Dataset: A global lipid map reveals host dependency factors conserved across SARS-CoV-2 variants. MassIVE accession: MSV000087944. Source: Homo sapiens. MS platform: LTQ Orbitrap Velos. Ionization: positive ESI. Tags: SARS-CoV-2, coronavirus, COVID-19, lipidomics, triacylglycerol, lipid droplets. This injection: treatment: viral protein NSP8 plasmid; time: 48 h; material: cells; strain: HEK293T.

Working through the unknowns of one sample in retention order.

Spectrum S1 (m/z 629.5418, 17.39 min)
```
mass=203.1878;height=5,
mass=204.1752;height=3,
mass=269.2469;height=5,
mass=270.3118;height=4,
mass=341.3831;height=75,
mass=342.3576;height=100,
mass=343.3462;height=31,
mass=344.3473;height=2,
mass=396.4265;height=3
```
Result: Best ion formula, uncertain: C41H71O4+. What was isolated is the M+2 isotope of that ion.

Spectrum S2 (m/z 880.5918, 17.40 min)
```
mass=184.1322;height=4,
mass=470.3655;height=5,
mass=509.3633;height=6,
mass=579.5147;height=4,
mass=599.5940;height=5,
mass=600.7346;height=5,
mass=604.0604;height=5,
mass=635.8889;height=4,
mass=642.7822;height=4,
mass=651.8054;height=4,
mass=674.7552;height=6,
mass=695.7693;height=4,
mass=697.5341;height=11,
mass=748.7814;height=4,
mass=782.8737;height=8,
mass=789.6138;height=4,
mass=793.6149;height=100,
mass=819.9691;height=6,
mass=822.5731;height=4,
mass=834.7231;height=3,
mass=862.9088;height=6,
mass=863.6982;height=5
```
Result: Best ion formula, uncertain: C45H87NO13P+. This scan alone may not settle the call. Much of the strong signal is not assigned to this ion.

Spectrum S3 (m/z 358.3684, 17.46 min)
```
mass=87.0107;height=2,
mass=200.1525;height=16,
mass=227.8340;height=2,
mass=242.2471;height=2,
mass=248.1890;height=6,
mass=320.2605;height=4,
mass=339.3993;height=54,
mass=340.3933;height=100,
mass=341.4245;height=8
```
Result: Best ion formula, uncertain: C22H48NO2+. Much of the strong signal is not assigned to this ion.
